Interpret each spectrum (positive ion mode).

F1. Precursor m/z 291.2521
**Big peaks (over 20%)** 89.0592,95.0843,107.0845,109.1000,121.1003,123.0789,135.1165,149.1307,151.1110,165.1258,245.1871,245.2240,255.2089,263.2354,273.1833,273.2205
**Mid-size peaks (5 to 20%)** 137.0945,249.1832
Composition C16H35O4+; not identified further. A better scan would help confirm this. RT 573 s.

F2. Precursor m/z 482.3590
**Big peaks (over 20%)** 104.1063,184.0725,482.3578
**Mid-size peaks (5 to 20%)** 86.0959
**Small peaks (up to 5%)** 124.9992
Likely the lipid LPC O-16:0 (C24H52NO6P, [M+H]+). RT 574 s.
Peak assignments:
- 86.0959 C5H12N+
- 104.1063 C5H14NO+
- 184.0725 C5H15NO4P+
- 482.3578 precursor

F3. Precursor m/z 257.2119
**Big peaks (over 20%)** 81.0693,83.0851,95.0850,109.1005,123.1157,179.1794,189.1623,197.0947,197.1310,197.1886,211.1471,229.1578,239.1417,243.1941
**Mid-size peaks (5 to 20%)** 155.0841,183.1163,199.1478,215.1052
Low-mass fragments fit 123.1157 C9H15+, 109.1005 C8H13+, 95.0850 C7H11+, 83.0851 C6H11+, 81.0693 C6H9+. RT 583 s.

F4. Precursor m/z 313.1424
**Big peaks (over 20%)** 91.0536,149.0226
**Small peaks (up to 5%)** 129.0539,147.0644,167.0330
[M+H]+ of C19H20O4; probably Benzyl butyl phthalate, CCCCOC(=O)c1ccccc1C(=O)OCc1ccccc1 or a near isomer. Class: Benzene and substituted derivatives. RT 584 s.
Structure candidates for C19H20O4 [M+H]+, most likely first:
- Benzyl butyl phthalate, CCCCOC(=O)c1ccccc1C(=O)OCc1ccccc1 (0.88)
- something else (0.12)
Peak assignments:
- 91.0536 C7H7+
- 129.0539 C6H9O3+ loss of C13H12O
- 147.0644 C6H11O4+ loss of C13H10
- 149.0226 C8H5O3+ loss of C11H16O

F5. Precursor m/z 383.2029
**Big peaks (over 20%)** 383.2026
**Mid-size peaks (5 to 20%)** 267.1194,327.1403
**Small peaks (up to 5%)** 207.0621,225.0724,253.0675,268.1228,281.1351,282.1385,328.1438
Likely Tributyl citrate, CCCCOC(=O)CC(O)(CC(=O)OCCCC)C(=O)OCCCC (C18H32O7, [M+Na]+). Class: Carboxylic acids and derivatives. RT 586 s.
Structure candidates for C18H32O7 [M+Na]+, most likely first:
- Tributyl citrate, CCCCOC(=O)CC(O)(CC(=O)OCCCC)C(=O)OCCCC (0.86)
- tris(2-methylpropyl) 2-hydroxypropane-1,2,3-tricarboxylate, CC(C)COC(=O)CC(O)(CC(=O)OCC(C)C)C(=O)OCC(C)C (0.06)
- something else (0.08)
Peak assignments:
- 207.0621 C9H12NaO4+ loss of C9H20O3
- 253.0675 C10H14NaO6+ loss of C8H18O
- 267.1194 C12H20NaO5+ loss of C6H12O2
- 281.1351 C13H22NaO5+ loss of C5H10O2
- 327.1403 C14H24NaO7+ loss of C4H8
- 383.2026 precursor

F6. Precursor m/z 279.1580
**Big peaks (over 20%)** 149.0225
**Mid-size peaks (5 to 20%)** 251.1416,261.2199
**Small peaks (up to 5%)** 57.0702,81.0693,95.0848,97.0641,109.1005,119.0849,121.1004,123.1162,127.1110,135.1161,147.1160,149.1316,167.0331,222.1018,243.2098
C16H23O4+; most likely C16H22O4 as [M+H]+. No structure assigned. RT 589 s.
Structure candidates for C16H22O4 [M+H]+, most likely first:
- Dibutyl phthalate, CCCCOC(=O)c1ccccc1C(=O)OCCCC (0.30)
- Diisobutyl phthalate, CC(C)COC(=O)c1ccccc1C(=O)OCC(C)C (0.17)
- something else (0.53)
Peak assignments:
- 121.1004 C9H13+ loss of C7H10O4
- 135.1161 C10H15+ loss of C6H8O4
- 149.0225 C8H5O3+ loss of C8H18O

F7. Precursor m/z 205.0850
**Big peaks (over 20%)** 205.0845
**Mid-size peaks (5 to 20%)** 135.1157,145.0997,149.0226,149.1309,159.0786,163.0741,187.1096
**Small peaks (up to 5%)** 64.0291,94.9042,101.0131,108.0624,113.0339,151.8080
Composition C12H13O3+; not identified further. May be an in-source fragment. RT 591 s.

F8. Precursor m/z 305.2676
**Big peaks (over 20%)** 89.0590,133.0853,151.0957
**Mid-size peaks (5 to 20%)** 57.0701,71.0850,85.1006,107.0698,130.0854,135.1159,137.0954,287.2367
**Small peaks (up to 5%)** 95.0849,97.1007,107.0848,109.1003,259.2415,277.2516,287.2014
[M+H]+ of C17H36O4; a weak lead is 2-[2-(2-undecoxyethoxy)ethoxy]ethanol, CCCCCCCCCCCOCCOCCOCCO or something close to it. Class: Organooxygen compounds. RT 596 s.
Structure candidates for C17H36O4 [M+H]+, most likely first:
- 2-[2-(2-undecoxyethoxy)ethoxy]ethanol, CCCCCCCCCCCOCCOCCOCCO (0.68)
- 2-[2-[2-(8-methyldecoxy)ethoxy]ethoxy]ethanol, CCC(C)CCCCCCCOCCOCCOCCO (0.03)
- something else (0.29)
Peak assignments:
- 57.0701 C4H9+
- 71.0850 C5H11+
- 85.1006 C6H13+
- 97.1007 C7H13+
- 107.0698 C4H11O3+ loss of C13H26O
- 135.1159 C10H15+ loss of C7H22O4
- 137.0954 C9H13O+ loss of C8H24O3
- 151.0957 C6H15O4+ loss of C11H22

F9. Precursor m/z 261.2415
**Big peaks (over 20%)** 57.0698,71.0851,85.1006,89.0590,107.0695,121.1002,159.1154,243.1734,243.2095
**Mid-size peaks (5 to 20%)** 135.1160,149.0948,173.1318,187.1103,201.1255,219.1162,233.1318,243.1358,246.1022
C15H33O3+; most likely C15H32O3 as [M+H]+. No structure assigned. RT 597 s.
Structure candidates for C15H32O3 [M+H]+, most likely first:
- 2-(2-undecoxyethoxy)ethanol, CCCCCCCCCCCOCCOCCO (0.23)
- something else (0.77)
Peak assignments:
- 57.0698 C4H9+
- 71.0851 C5H11+ loss of C10H22O3
- 85.1006 C6H13+ loss of C9H20O3
- 107.0695 C4H11O3+ loss of C11H22
- 121.1002 C9H13+ loss of C6H20O3
- 135.1160 C10H15+ loss of C5H18O3

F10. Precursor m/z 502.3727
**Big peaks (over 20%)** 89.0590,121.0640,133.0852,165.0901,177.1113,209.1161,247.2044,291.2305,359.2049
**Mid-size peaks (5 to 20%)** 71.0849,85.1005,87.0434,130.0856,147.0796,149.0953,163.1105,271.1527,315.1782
[M+NH4]+ of C27H48O7; a weak lead is CCCCCCCCCc1ccc(OCCOCCOCCOCCOCCOCCO)cc1 or something close to it. Class: Benzene and substituted derivatives. RT 600 s.
Structure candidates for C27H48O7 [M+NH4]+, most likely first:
- CCCCCCC(C)(C)c1ccc(OCCOCCOCCOCCOCCOCCO)cc1 (0.21)
- CCCCCCCCCc1ccc(OCCOCCOCCOCCOCCOCCO)cc1 (0.14)
- something else (0.65)
Peak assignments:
- 71.0849 C5H11+
- 85.1005 C6H13+
- 87.0434 C4H7O2+
- 121.0640 C8H9O+
- 147.0796 C10H11O+
- 149.0953 C10H13O+
- 163.1105 C11H15O+
- 165.0901 C10H13O2+
- 209.1161 C12H17O3+
- 247.2044 C17H27O+
- 271.1527 C14H23O5+
- 315.1782 C16H27O6+ loss of C11H25NO
- 359.2049 C18H31O7+ loss of C9H21N

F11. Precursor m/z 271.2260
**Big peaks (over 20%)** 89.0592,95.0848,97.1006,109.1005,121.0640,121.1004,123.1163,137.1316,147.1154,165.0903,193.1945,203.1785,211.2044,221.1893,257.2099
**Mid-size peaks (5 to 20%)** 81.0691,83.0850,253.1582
C16H31O3+; most likely C16H30O3 as [M+H]+. No structure assigned. RT 605 s.
Peak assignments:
- 81.0691 C6H9+ loss of C10H22O3
- 83.0850 C6H11+ loss of C10H20O3
- 95.0848 C7H11+ loss of C9H20O3
- 97.1006 C7H13+ loss of C9H18O3
- 109.1005 C8H13+ loss of C8H18O3
- 121.0640 C8H9O+ loss of C8H22O2
- 121.1004 C9H13+ loss of C7H18O3
- 123.1163 C9H15+ loss of C7H16O3
- 137.1316 C10H17+ loss of C6H14O3
- 147.1154 C11H15+ loss of C5H16O3
- 193.1945 C14H25+ loss of C2H6O3
- 203.1785 C15H23+ loss of CH8O3
- 211.2044 C14H27O+ loss of C2H4O2
- 221.1893 C15H25O+ loss of CH6O2
- 257.2099 C15H29O3+ loss of CH2

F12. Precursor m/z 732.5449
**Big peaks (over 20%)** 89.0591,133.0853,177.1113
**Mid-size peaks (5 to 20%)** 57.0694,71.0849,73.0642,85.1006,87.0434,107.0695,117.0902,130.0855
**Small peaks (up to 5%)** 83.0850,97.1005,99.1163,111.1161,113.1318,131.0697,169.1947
[M+NH4]+ of C36H74O13; a weak lead is CCCCCCCCCCCCOCCOCCOCCOCCOCCOCCOCCOCCOCCOCCOCCOCCO or something close to it. RT 605 s.
Structure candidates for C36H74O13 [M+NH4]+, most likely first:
- CCCCCCCCCCCCOCCOCCOCCOCCOCCOCCOCCOCCOCCOCCOCCOCCO (0.53)
- something else (0.47)
Peak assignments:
- 57.0694 C4H9+
- 71.0849 C5H11+
- 73.0642 C4H9O+
- 85.1006 C6H13+
- 87.0434 C4H7O2+
- 89.0591 C4H9O2+
- 107.0695 C4H11O3+
- 117.0902 C6H13O2+
- 131.0697 C6H11O3+
- 133.0853 C6H13O3+
- 177.1113 C8H17O4+

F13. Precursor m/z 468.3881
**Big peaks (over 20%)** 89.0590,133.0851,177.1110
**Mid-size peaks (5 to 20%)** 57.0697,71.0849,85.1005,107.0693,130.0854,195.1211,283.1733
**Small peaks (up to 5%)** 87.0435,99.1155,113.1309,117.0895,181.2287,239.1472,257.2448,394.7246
C24H54NO7+; most likely C24H50O7 as [M+NH4]+. No structure assigned. RT 614 s.
Structure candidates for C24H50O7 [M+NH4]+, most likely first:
- Hexaethylene glycol monododecyl ether, CCCCCCCCCCCCOCCOCCOCCOCCOCCOCCO (0.31)
- CCCCCCCCCCC(C)OCCOCCOCCOCCOCCOCCO (in silico) (0.05)
- something else (0.64)
Peak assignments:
- 57.0697 C4H9+
- 71.0849 C5H11+
- 85.1005 C6H13+
- 99.1155 C7H15+
- 107.0693 C4H11O3+
- 113.1309 C8H17+
- 195.1211 C8H19O5+
- 239.1472 C10H23O6+
- 283.1733 C12H27O7+ loss of C12H27N

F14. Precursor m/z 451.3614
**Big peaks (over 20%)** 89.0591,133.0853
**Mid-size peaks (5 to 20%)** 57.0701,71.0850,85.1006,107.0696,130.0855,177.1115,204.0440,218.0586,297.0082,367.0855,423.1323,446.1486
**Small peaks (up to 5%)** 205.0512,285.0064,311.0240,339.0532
[M+H]+ of C24H50O7; a weak lead is Hexaethylene glycol monododecyl ether, CCCCCCCCCCCCOCCOCCOCCOCCOCCOCCO or something close to it. Class: Organooxygen compounds. RT 615 s.
Structure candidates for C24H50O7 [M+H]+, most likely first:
- Hexaethylene glycol monododecyl ether, CCCCCCCCCCCCOCCOCCOCCOCCOCCOCCO (0.52)
- something else (0.48)
Peak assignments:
- 57.0701 C4H9+
- 71.0850 C5H11+
- 85.1006 C6H13+
- 107.0696 C4H11O3+

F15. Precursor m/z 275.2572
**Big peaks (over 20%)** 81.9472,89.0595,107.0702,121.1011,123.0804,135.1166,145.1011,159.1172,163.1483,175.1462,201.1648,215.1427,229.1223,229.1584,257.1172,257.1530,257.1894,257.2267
Composition C16H35O3+; not identified further. A better scan would help confirm this. RT 619 s.

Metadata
Source given for the study: environmental samples
Mass spectrometer: Q Exactive
Setting: California Current Ecosystem, deep water (>500 m)
Material: deep seawater dissolved organic matter
Title: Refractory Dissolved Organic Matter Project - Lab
Tags: dissolved organic matter
Repository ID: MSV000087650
